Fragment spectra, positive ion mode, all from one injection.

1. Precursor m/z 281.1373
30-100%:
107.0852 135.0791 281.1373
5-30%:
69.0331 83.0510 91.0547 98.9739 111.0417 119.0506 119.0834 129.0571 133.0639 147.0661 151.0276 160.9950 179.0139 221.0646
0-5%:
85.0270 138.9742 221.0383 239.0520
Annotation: Ion formula C15H21O5+; adduct and structure open. A better scan would help confirm this. Observed at 0.5 min.

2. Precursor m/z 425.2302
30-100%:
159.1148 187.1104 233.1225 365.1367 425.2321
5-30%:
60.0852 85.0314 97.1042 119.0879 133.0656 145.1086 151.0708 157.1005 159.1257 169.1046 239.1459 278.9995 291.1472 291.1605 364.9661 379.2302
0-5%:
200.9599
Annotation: Best ion formula, uncertain: C26H33O5+. Observed at 1.1 min.

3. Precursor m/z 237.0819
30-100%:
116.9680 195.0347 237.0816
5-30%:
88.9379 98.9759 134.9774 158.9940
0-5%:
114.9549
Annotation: Likely calcium adduct ion: CaC8H21O3S+. Observed at 1.2 min.

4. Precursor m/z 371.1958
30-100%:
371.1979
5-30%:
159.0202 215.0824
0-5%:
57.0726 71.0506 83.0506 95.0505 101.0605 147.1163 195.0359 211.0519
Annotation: Likely metal adduct ion. Observed at 1.3 min.

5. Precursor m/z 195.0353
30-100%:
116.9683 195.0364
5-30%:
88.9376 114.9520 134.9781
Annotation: Likely inorganic or metal-containing ion. Observed at 1.4 min.

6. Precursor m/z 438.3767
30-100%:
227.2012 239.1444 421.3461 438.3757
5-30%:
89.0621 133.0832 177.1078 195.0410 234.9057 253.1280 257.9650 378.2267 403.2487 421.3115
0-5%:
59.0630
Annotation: Best ion formula, uncertain: C23H52NO6+. A better scan would help confirm this. Observed at 1.4 min.

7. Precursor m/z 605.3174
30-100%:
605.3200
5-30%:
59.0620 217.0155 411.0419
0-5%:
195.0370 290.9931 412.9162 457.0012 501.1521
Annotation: Best ion formula, uncertain: C35H45N2O7+. Another ion of the same compound would help confirm this. Observed at 1.4 min.

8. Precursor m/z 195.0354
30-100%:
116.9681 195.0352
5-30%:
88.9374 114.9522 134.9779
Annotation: Likely inorganic or metal-containing ion. Observed at 1.5 min.

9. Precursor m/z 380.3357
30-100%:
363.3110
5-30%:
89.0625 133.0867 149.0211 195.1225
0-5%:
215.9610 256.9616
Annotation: Neutral losses: NH3 to 363.3110. Small ions: 133.0867 C6H13O3+. Observed at 1.6 min.

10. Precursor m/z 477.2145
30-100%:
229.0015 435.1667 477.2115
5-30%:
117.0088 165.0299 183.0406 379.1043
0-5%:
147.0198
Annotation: Best ion formula, uncertain: C22H39O7P2+. Class: Benzene and substituted derivatives. Observed at 1.8 min.
Assigned peaks: 477.2115 precursor; 435.1667 C19H33O7P2+; 379.1043 C15H25O7P2+; 229.0015 C5H11O6P2+; 165.0299 C5H10O4P+; 147.0198 C5H8O3P+

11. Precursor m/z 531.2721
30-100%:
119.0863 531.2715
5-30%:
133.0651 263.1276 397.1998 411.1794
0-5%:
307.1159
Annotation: Tentative formulas, best first: C33H39O6+ 0.50. Assuming C33H39O6+: main product ions: 411.1794 C24H27O6+, 397.1998 C24H29O5+, 307.1159 C16H19O6+, 263.1276 C15H19O4+, 133.0651 C9H9O+, 119.0863 C9H11+. Observed at 2.8 min.

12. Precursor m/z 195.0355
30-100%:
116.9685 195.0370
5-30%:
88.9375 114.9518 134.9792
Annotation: Likely inorganic or metal-containing ion. Observed at 3.2 min.

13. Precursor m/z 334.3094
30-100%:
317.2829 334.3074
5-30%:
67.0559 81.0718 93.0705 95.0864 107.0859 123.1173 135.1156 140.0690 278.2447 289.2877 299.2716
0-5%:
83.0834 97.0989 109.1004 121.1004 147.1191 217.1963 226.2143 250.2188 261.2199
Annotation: Tentative formulas, best first: C22H40NO+ 0.84. Top candidate: [M+H]+ of C22H39NO. Assuming C22H40NO+: fragments: 317.2829 C22H37O+, 299.2716 C22H35+, 289.2877 C21H37+, 261.2199 C18H29O+, 217.1963 C16H25+, 123.1173 C9H15+, 121.1004 C9H13+, 109.1004 C8H13+, 107.0859 C8H11+, 95.0864 C7H11+, 93.0705 C7H9+. Observed at 3.3 min.

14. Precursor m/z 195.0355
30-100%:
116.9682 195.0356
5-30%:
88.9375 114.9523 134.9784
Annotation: Likely inorganic or metal-containing ion. Observed at 3.5 min.

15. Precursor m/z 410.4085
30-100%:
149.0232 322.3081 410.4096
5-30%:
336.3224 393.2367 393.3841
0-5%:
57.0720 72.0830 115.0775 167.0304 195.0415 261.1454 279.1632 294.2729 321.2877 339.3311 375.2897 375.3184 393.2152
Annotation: Likely formula C25H51N3O ([M+H]+, ion C25H52N3O+). Observed at 3.5 min.

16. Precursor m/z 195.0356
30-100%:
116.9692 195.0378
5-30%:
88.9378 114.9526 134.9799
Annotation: Likely inorganic or metal-containing ion. Observed at 3.6 min.

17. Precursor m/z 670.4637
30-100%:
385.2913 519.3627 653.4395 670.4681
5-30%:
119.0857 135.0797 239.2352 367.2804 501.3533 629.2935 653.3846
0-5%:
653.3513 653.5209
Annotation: Neutral losses: NH3 to 653.4395. Small ions: 119.0857 C9H11+. Tentative formulas, best first: C35H64N3O9+ 0.09. Observed at 5.2 min.

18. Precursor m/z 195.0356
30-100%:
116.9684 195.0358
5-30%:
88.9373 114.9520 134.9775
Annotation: Likely inorganic or metal-containing ion. Observed at 5.3 min.

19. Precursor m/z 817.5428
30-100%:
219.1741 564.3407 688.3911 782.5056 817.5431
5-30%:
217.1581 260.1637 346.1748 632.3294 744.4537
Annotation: Likely formula C48H69N3O7 ([M+NH4]+, ion C48H73N4O7+). Observed at 5.4 min.
Assigned peaks: 817.5431 precursor; 782.5056 C48H68N3O6+; 744.4537 C44H62N3O7+; 688.3911 C40H54N3O7+; 632.3294 C36H46N3O7+; 564.3407 C33H46N3O5+; 346.1748 C18H24N3O4+; 260.1637 C16H22NO2+; 219.1741 C15H23O+; 217.1581 C15H21O+
Structure candidates for C48H69N3O7 [M+NH4]+, most likely first: CC(C)(C)c1cc(Cn2c(=O)n(Cc3cc(C(C)(C)C)c(O)c(C(C)(C)C)c3)c(=O)n(C(O)c3cc(C(C)(C)C)c(O)c(C(C)(C)C)c3)c2=O)cc(C(C)(C)C)c1O (in silico) (0.12); CC(C)(C)c1cc(Cn2c(=O)n(Cc3cc(C(C)(C)C)c(O)c(C(C)(C)C)c3)c(=O)n(Cc3cc(C(C)(C)C)c(O)c(C(C)(C)CO)c3)c2=O)cc(C(C)(C)C)c1O (in silico) (0.04); not listed (0.84)

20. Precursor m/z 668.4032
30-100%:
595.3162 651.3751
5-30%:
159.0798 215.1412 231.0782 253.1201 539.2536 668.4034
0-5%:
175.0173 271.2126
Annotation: Tentative formulas, best first: C41H54N3O5+ 0.09. Observed at 5.5 min.

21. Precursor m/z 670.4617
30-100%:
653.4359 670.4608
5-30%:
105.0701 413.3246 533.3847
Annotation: Best ion formula, uncertain: C40H64NO7+. A better scan would help confirm this. Observed at 5.8 min.

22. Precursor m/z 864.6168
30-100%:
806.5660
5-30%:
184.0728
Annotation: A weak lead: Hex2Cer 34:1;O2, C46H87NO13, [M+H]+. The selected precursor is its M+2 isotope peak. Observed at 5.9 min.

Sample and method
Method: positive ion mode
Run type: pooled QC
Data set: Metabolomics Workbench ST000667 - GNPS - Diabetic Microvascular Plasma/Tissue Comparison
Repository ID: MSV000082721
